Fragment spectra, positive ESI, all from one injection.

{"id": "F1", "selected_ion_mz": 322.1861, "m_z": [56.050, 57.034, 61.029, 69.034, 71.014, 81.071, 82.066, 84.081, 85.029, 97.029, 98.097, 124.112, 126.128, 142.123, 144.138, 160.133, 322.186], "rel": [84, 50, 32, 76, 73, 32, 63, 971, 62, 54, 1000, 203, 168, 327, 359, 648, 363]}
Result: Ion C14H28NO7+, likely [M+H]+ of C14H27NO7; structure open. Confidence 0.78. Collision energy 27.5.
Ranked candidates for C14H27NO7 [M+H]+: CCC1CCC(O)C(COC2OC(CO)C(O)C(O)C2O)N1 (19%) | C=C(N)CCC(OC1OC(CO)C(O)C(O)C1O)C(C)CO (5%) | NCCCCC(=O)CCCOC1OC(CO)C(O)C(O)C1O (4%) | something else (72%)
Assigned peaks: 322.186: C14H28NO7+ precursor | 160.133: C8H18NO2+ | 144.138: C8H18NO+ | 142.123: C8H16NO+ | 126.128: C8H16N+ | 124.112: C8H14N+ | 98.097: C6H12N+ | 97.029: C5H5O2+ | 85.029: C4H5O2+ | 84.081: C5H10N+ | 82.066: C5H8N+ | 71.014: C3H3O2+ | 69.034: C4H5O+ | 57.034: C3H5O+ | 56.050: C3H6N+

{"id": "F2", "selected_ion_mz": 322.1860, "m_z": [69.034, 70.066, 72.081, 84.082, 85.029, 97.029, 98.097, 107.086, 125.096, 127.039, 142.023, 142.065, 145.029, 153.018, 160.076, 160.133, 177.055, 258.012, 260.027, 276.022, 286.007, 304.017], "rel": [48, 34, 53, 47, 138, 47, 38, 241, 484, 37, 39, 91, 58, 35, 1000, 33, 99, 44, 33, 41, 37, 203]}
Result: Ranked ion formulas (unconfirmed): C14H28NO7+ (score 0.60, explains 61%). Assuming C14H28NO7+: fragments: 177.055 C10H9O3+, 160.076 C10H10NO+, 145.029 C9H5O2+, 125.096 C8H13O+, 107.086 C8H11+, 97.029 C5H5O2+, 85.029 C4H5O2+, 69.034 C4H5O+. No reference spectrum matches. Collision energy 27.5.

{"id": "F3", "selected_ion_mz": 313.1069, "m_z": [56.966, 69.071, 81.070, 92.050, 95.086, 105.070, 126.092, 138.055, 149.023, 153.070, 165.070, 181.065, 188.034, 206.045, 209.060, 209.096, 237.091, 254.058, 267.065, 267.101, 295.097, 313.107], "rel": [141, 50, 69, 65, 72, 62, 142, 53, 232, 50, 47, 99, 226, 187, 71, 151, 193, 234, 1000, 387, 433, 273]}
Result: Tentatively OCCCc1cc(O)c2oc(-c3ccc4c(c3)OCO4)cc2c1 or a related isomer (C18H16O5, [M+H]+). Confidence 0.52. Collision energy 27.5.
Ranked candidates for C18H16O5 [M+H]+: OCCCc1cc(O)c2oc(-c3ccc4c(c3)OCO4)cc2c1 (39%) | something else (61%)
Assigned peaks: 313.107: C18H17O5+ precursor | 295.097: C18H15O4+ (loss of H2O) | 267.101: C17H15O3+ (loss of CH2O2) | 267.065: C16H11O4+ (loss of C2H6O) | 254.058: C15H10O4+• | 237.091: C16H13O2+ (loss of C2H4O3) | 209.096: C15H13O+ | 209.060: C14H9O2+ | 181.065: C13H9O+ | 165.070: C13H9+ | 153.070: C12H9+ | 149.023: C8H5O3+ | 105.070: C8H9+ | 95.086: C7H11+ | 81.070: C6H9+ | 69.071: C5H9+

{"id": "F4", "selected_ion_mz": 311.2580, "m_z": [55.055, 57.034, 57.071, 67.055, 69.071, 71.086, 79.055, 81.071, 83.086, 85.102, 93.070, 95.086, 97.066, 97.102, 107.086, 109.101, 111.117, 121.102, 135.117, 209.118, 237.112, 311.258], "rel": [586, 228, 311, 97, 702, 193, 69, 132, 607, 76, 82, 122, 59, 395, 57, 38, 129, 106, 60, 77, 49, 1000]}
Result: A weak lead: MG 16:1, C19H36O4, [M+H-H2O]+. Confidence 0.52. Collision energy 27.5.
Assigned peaks: 311.258: C19H35O3+ precursor | 135.117: C10H15+ | 121.102: C9H13+ | 111.117: C8H15+ | 109.101: C8H13+ | 107.086: C8H11+ | 97.102: C7H13+ | 97.066: C6H9O+ | 95.086: C7H11+ | 93.070: C7H9+ | 85.102: C6H13+ | 83.086: C6H11+ | 81.071: C6H9+ | 79.055: C6H7+ | 71.086: C5H11+ | 69.071: C5H9+ | 67.055: C5H7+ | 57.071: C4H9+ | 57.034: C3H5O+ | 55.055: C4H7+

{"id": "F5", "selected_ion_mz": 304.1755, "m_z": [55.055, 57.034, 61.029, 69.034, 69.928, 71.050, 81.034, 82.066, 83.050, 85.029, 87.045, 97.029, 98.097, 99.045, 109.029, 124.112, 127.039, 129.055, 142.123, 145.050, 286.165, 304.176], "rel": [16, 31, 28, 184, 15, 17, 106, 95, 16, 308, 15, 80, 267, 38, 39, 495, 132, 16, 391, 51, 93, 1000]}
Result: Ion C14H26NO6+, likely [M+H]+ of C14H25NO6; structure open. Confidence 0.82. Collision energy 27.5.
Assigned peaks: 304.176: C14H26NO6+ precursor | 286.165: C14H24NO5+ (loss of H2O) | 145.050: C6H9O4+ | 142.123: C8H16NO+ | 127.039: C6H7O3+ | 124.112: C8H14N+ | 109.029: C6H5O2+ | 99.045: C5H7O2+ | 98.097: C6H12N+ | 97.029: C5H5O2+ | 85.029: C4H5O2+ | 82.066: C5H8N+ | 81.034: C5H5O+ | 69.034: C4H5O+ | 61.029: C2H5O2+ | 57.034: C3H5O+

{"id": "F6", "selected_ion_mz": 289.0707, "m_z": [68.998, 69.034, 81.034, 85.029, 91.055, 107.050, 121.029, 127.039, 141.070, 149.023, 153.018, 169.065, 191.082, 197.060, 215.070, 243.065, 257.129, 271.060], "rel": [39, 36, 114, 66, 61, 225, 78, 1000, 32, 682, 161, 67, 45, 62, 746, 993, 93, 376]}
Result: [M+H]+ of C15H12O6, probably Dihydrokaempferol, O=C1c2c(O)cc(O)cc2OC(c2ccc(O)cc2)C1O. Confidence 0.70. Collision energy 27.5.
Ranked candidates for C15H12O6 [M+H]+: Dihydrokaempferol, O=C1c2c(O)cc(O)cc2OC(c2ccc(O)cc2)C1O (70%) | something else (30%)
Assigned peaks: 271.060: C15H11O5+ (loss of H2O) | 243.065: C14H11O4+ (loss of CH2O2) | 215.070: C13H11O3+ (loss of C2H2O3) | 197.060: C13H9O2+ (loss of C2H4O4) | 169.065: C12H9O+ | 153.018: C7H5O4+ | 149.023: C8H5O3+ | 127.039: C6H7O3+ | 121.029: C7H5O2+ | 107.050: C7H7O+ | 91.055: C7H7+ benzyl/tropylium | 85.029: C4H5O2+ | 81.034: C5H5O+

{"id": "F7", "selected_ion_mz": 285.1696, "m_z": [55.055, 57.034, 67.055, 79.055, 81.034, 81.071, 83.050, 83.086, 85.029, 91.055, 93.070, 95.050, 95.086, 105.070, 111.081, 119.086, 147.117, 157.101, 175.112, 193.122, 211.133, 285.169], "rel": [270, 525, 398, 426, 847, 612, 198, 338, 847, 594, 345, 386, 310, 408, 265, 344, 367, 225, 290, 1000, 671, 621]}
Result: Ion C15H25O5+, likely [M+H]+ of C15H24O5; structure open. Likely class: Fatty Acyls. Confidence 0.73. Collision energy 27.5.
Ranked candidates for C15H24O5 [M+H]+: O=C(CCCCCCCc1ccco1)OCC(O)CO (in silico) (11%) | CCC=CCC1C(=O)CCC1CC(=O)OCC(O)CO (10%) | something else (79%)
Assigned peaks: 285.169: C15H25O5+ precursor | 211.133: C12H19O3+ (loss of C3H6O2) | 193.122: C12H17O2+ (loss of C3H8O3) | 175.112: C12H15O+ | 157.101: C12H13+ | 147.117: C11H15+ | 119.086: C9H11+ | 111.081: C7H11O+ | 105.070: C8H9+ | 95.086: C7H11+ | 95.050: C6H7O+ | 93.070: C7H9+ | 91.055: C7H7+ | 85.029: C4H5O2+ | 83.086: C6H11+ | 83.050: C5H7O+ | 81.071: C6H9+ | 81.034: C5H5O+ | 79.055: C6H7+ | 67.055: C5H7+ | 57.034: C3H5O+ | 55.055: C4H7+

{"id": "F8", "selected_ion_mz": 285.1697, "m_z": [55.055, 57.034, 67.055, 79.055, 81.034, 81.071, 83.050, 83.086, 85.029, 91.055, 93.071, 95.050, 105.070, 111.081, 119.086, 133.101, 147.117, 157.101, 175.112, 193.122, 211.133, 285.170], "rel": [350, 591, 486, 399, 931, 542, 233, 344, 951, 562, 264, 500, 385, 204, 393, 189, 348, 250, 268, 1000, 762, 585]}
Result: Ion C15H25O5+, likely [M+H]+ of C15H24O5; structure open. Confidence 0.73. Collision energy 27.5.
Ranked candidates for C15H24O5 [M+H]+: O=C(CCCCCCCc1ccco1)OCC(O)CO (in silico) (11%) | CCC=CCC1C(=O)CCC1CC(=O)OCC(O)CO (10%) | something else (79%)
Assigned peaks: 285.170: C15H25O5+ precursor | 211.133: C12H19O3+ (loss of C3H6O2) | 193.122: C12H17O2+ (loss of C3H8O3) | 175.112: C12H15O+ | 157.101: C12H13+ | 147.117: C11H15+ | 133.101: C10H13+ | 119.086: C9H11+ | 111.081: C7H11O+ | 105.070: C8H9+ | 95.050: C6H7O+ | 93.071: C7H9+ | 91.055: C7H7+ | 85.029: C4H5O2+ | 83.086: C6H11+ | 83.050: C5H7O+ | 81.071: C6H9+ | 81.034: C5H5O+ | 79.055: C6H7+ | 67.055: C5H7+ | 57.034: C3H5O+ | 55.055: C4H7+

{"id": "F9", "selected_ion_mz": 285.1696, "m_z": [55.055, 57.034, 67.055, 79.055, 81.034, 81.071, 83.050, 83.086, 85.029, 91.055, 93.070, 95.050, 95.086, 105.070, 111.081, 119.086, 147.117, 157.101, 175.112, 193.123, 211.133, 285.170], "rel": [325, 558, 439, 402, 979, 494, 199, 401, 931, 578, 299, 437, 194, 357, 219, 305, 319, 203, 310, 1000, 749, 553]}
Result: Ion C15H25O5+, likely [M+H]+ of C15H24O5; structure open. Confidence 0.73. Collision energy 27.5.
Ranked candidates for C15H24O5 [M+H]+: O=C(CCCCCCCc1ccco1)OCC(O)CO (in silico) (11%) | CCC=CCC1C(=O)CCC1CC(=O)OCC(O)CO (10%) | something else (79%)
Assigned peaks: 285.170: C15H25O5+ precursor | 211.133: C12H19O3+ (loss of C3H6O2) | 193.123: C12H17O2+ (loss of C3H8O3) | 175.112: C12H15O+ | 157.101: C12H13+ | 147.117: C11H15+ | 119.086: C9H11+ | 111.081: C7H11O+ | 105.070: C8H9+ | 95.086: C7H11+ | 95.050: C6H7O+ | 93.070: C7H9+ | 91.055: C7H7+ | 85.029: C4H5O2+ | 83.086: C6H11+ | 83.050: C5H7O+ | 81.071: C6H9+ | 81.034: C5H5O+ | 79.055: C6H7+ | 67.055: C5H7+ | 57.034: C3H5O+ | 55.055: C4H7+

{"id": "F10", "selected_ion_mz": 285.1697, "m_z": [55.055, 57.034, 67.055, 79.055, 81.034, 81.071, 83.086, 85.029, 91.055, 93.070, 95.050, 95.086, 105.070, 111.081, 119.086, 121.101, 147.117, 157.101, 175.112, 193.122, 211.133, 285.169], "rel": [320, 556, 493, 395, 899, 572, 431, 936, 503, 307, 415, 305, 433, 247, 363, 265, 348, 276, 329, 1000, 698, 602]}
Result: Ion C15H25O5+, likely [M+H]+ of C15H24O5; structure open. Likely class: Fatty Acyls. Confidence 0.73. Collision energy 27.5.
Ranked candidates for C15H24O5 [M+H]+: O=C(CCCCCCCc1ccco1)OCC(O)CO (in silico) (11%) | CCC=CCC1C(=O)CCC1CC(=O)OCC(O)CO (10%) | something else (79%)
Assigned peaks: 285.169: C15H25O5+ precursor | 211.133: C12H19O3+ (loss of C3H6O2) | 193.122: C12H17O2+ (loss of C3H8O3) | 175.112: C12H15O+ | 157.101: C12H13+ | 147.117: C11H15+ | 121.101: C9H13+ | 119.086: C9H11+ | 111.081: C7H11O+ | 105.070: C8H9+ | 95.086: C7H11+ | 95.050: C6H7O+ | 93.070: C7H9+ | 91.055: C7H7+ | 85.029: C4H5O2+ | 83.086: C6H11+ | 81.071: C6H9+ | 81.034: C5H5O+ | 79.055: C6H7+ | 67.055: C5H7+ | 57.034: C3H5O+ | 55.055: C4H7+

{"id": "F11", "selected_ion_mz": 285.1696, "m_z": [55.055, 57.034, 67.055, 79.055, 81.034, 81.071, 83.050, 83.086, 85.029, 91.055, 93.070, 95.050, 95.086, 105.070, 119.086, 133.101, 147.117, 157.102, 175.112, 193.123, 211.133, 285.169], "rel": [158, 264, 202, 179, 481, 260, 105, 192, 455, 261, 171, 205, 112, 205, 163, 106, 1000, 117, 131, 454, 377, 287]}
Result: Ion C15H25O5+, likely [M+H]+ of C15H24O5; structure open. Confidence 0.73. Collision energy 27.5.
Ranked candidates for C15H24O5 [M+H]+: O=C(CCCCCCCc1ccco1)OCC(O)CO (in silico) (11%) | CCC=CCC1C(=O)CCC1CC(=O)OCC(O)CO (10%) | something else (79%)
Assigned peaks: 285.169: C15H25O5+ precursor | 211.133: C12H19O3+ (loss of C3H6O2) | 193.123: C12H17O2+ (loss of C3H8O3) | 175.112: C12H15O+ | 157.102: C12H13+ | 147.117: C11H15+ | 133.101: C10H13+ | 119.086: C9H11+ | 105.070: C8H9+ | 95.086: C7H11+ | 95.050: C6H7O+ | 93.070: C7H9+ | 91.055: C7H7+ | 85.029: C4H5O2+ | 83.086: C6H11+ | 83.050: C5H7O+ | 81.071: C6H9+ | 81.034: C5H5O+ | 79.055: C6H7+ | 67.055: C5H7+ | 57.034: C3H5O+ | 55.055: C4H7+

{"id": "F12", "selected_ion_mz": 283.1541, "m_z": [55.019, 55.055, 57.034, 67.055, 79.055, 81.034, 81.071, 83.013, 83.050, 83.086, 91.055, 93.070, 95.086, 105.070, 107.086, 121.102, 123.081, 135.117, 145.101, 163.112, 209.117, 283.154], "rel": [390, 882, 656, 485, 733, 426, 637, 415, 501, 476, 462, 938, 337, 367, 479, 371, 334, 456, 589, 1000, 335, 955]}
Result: Ion C15H23O5+, likely [M+H]+ of C15H22O5; structure open. Confidence 0.81. Collision energy 27.5.
Assigned peaks: 283.154: C15H23O5+ precursor | 209.117: C12H17O3+ (loss of C3H6O2) | 163.112: C11H15O+ | 145.101: C11H13+ | 135.117: C10H15+ | 123.081: C8H11O+ | 121.102: C9H13+ | 107.086: C8H11+ | 105.070: C8H9+ | 95.086: C7H11+ | 93.070: C7H9+ | 91.055: C7H7+ | 83.086: C6H11+ | 83.050: C5H7O+ | 83.013: C4H3O2+ | 81.071: C6H9+ | 81.034: C5H5O+ | 79.055: C6H7+ | 67.055: C5H7+ | 57.034: C3H5O+ | 55.055: C4H7+ | 55.019: C3H3O+

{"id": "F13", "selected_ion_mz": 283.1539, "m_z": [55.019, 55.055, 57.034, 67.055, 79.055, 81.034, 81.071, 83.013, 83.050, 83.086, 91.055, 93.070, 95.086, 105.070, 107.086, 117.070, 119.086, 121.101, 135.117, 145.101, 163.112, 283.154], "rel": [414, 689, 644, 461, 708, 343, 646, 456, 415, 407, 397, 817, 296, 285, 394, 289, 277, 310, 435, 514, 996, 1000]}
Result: Ion C15H23O5+, likely [M+H]+ of C15H22O5; structure open. Confidence 0.81. Collision energy 27.5.
Assigned peaks: 283.154: C15H23O5+ precursor | 163.112: C11H15O+ | 145.101: C11H13+ | 135.117: C10H15+ | 121.101: C9H13+ | 119.086: C9H11+ | 117.070: C9H9+ | 107.086: C8H11+ | 105.070: C8H9+ | 95.086: C7H11+ | 93.070: C7H9+ | 91.055: C7H7+ | 83.086: C6H11+ | 83.050: C5H7O+ | 83.013: C4H3O2+ | 81.071: C6H9+ | 81.034: C5H5O+ | 79.055: C6H7+ | 67.055: C5H7+ | 57.034: C3H5O+ | 55.055: C4H7+ | 55.019: C3H3O+

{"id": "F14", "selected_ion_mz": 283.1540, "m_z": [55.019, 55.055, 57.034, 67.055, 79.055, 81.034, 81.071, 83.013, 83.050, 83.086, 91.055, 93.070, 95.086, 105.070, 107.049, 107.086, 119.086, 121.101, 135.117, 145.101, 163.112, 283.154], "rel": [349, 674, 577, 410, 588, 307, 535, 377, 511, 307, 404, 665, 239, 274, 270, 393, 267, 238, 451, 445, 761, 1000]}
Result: Ion C15H23O5+, likely [M+H]+ of C15H22O5; structure open. Confidence 0.79. Collision energy 27.5.
Assigned peaks: 283.154: C15H23O5+ precursor | 163.112: C11H15O+ | 145.101: C11H13+ | 135.117: C10H15+ | 121.101: C9H13+ | 119.086: C9H11+ | 107.086: C8H11+ | 107.049: C7H7O+ | 105.070: C8H9+ | 95.086: C7H11+ | 93.070: C7H9+ | 91.055: C7H7+ | 83.086: C6H11+ | 83.050: C5H7O+ | 83.013: C4H3O2+ | 81.071: C6H9+ | 81.034: C5H5O+ | 79.055: C6H7+ | 67.055: C5H7+ | 57.034: C3H5O+ | 55.055: C4H7+ | 55.019: C3H3O+

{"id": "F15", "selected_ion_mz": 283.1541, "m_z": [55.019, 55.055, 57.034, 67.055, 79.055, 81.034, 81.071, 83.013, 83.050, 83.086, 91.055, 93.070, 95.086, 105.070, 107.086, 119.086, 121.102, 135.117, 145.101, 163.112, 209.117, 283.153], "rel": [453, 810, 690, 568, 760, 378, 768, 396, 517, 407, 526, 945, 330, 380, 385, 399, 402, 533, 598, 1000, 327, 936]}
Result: Neutral losses: C6H10O5 to 121.102. Small ions: 163.112 C11H15O+, 145.101 C11H13+, 135.117 C10H15+, 121.102 C9H13+, 119.086 C9H11+, 107.086 C8H11+, 105.070 C8H9+, 95.086 C7H11+, 93.070 C7H9+, 91.055 C7H7+, 83.013 C4H3O2+. Commonly read as 91.055 (benzyl or tropylium), though other structures fit. Formula: undetermined. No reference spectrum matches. Collision energy 27.5.

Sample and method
Species named by the depositors: Punica granatum
Instrument: Q Exactive
Title: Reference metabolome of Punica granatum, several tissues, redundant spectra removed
